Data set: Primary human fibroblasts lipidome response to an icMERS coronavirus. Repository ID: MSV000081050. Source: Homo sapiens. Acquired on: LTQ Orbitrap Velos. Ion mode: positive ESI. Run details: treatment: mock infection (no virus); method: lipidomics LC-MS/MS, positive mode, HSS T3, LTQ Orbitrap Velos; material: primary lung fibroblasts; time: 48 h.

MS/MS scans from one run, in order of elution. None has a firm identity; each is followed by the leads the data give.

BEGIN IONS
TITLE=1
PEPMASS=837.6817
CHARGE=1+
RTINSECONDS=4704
654.615 100
778.607 37 C44H86NNaO6P+ (C3H9N lost)
146.982 12 C2H5NaO4P+
184.073 3
END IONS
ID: Likely the lipid SM 42:1;O2 (C47H95N2O6P, [M+Na]+).

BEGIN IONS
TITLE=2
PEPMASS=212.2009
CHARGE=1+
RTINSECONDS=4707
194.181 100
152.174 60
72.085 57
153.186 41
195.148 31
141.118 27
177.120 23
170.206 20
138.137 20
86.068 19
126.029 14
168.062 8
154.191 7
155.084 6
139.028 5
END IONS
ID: Tentative composition C13H26NO+. Much of the strong signal is not assigned to this ion.

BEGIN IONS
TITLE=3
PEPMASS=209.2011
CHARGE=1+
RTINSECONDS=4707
209.201 100 precursor
100.112 9 C6H14N+
182.191 5 C12H24N+ (HCN lost)
139.123 3 C8H15N2+ (C5H10 lost)
153.139 1 C9H17N2+ (C4H8 lost)
END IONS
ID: Likely formula C13H24N2 ([M+H]+, ion C13H25N2+).

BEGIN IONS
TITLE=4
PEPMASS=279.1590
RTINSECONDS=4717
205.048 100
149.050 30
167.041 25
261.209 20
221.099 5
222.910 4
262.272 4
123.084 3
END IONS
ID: Ion formula C16H23O4+; adduct and structure open. A better scan would help confirm this. Much of the strong signal is not assigned to this ion.

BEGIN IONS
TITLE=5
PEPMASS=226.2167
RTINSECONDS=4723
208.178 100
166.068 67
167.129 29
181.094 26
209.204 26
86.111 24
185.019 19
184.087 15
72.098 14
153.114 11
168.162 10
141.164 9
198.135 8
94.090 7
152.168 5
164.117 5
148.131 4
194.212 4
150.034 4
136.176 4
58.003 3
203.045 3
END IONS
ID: Small ions: 141.164 C10H21+. No confident formula. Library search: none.

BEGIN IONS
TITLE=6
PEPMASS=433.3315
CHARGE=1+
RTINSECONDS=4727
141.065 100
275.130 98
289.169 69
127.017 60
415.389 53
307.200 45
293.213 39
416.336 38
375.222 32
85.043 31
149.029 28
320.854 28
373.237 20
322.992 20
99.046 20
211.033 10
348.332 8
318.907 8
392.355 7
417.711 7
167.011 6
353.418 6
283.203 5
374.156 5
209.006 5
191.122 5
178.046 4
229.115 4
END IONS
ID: Tentative composition C27H45O4+. A better scan would help confirm this. Much of the strong signal is not assigned to this ion.

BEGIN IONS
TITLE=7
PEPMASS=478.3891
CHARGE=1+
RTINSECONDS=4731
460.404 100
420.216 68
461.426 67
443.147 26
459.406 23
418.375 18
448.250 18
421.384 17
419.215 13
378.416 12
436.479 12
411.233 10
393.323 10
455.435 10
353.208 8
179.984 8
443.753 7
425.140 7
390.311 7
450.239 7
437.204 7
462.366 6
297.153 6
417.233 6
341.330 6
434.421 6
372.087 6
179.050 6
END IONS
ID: Tentative composition C29H52NO4+. Much of the strong signal is not assigned to this ion.

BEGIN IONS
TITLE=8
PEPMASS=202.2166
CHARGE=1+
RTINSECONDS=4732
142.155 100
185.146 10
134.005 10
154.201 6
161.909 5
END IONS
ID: Tentative composition C12H28NO+. Much of the strong signal is not assigned to this ion.

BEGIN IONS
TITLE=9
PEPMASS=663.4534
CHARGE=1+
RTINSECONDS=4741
495.265 100 C30H40O4P+
551.328 74 C34H48O4P+
607.391 17 C38H56O4P+ (C4H8 lost)
439.203 13 C26H32O4P+
END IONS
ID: Likely Tris(2,4-di-tert-butylphenyl)phosphate, CC(C)(C)c1ccc(OP(=O)(Oc2ccc(C(C)(C)C)cc2C(C)(C)C)Oc2ccc(C(C)(C)C)cc2C(C)(C)C)c(C(C)(C)C)c1 (C42H63O4P, [M+H]+). Class: Organic phosphoric acids and derivatives.
Possible structures for C42H63O4P [M+H]+ (probability): Tris(2,4-di-tert-butylphenyl)phosphate, CC(C)(C)c1ccc(OP(=O)(Oc2ccc(C(C)(C)C)cc2C(C)(C)C)Oc2ccc(C(C)(C)C)cc2C(C)(C)C)c(C(C)(C)C)c1, p=80% | tris(3,5-ditert-butylphenyl) phosphate, CC(C)(C)c1cc(OP(=O)(Oc2cc(C(C)(C)C)cc(C(C)(C)C)c2)Oc2cc(C(C)(C)C)cc(C(C)(C)C)c2)cc(C(C)(C)C)c1, p=4% | something else, p=16%

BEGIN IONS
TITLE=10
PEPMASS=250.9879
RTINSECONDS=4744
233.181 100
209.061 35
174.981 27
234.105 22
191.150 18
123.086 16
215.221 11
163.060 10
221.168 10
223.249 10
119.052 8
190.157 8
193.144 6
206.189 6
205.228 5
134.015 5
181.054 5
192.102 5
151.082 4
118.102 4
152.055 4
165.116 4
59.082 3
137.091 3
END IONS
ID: Likely inorganic or metal-containing ion. A better scan would help confirm this.

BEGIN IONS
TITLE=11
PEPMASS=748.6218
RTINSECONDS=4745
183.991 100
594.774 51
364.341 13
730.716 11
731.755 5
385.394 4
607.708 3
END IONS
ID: Tentative composition C42H87NO7P+.

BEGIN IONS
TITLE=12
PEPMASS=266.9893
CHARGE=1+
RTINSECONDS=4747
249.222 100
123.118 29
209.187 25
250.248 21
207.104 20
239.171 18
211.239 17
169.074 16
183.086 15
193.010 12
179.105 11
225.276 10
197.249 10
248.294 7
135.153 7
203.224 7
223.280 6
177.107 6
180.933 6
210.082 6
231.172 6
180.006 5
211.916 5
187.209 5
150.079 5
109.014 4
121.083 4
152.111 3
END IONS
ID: Likely inorganic or metal-containing ion. A better scan would help confirm this.

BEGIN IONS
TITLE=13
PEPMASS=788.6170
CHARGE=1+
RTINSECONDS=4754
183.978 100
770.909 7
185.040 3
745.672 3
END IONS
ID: Tentative composition C44H87NO8P+. A better scan would help confirm this.

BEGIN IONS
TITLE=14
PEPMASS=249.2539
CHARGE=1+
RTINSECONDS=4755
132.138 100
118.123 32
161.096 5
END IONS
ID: Small ions: 132.138 C7H18NO+, 118.123 C6H16NO+. No confident formula. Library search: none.

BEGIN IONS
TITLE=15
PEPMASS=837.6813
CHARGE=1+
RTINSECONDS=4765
654.615 100
778.607 35 C44H86NNaO6P+ (C3H9N lost)
146.982 11 C2H5NaO4P+
184.073 3
END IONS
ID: Likely the lipid SM 42:1;O2 (C47H95N2O6P, [M+Na]+).
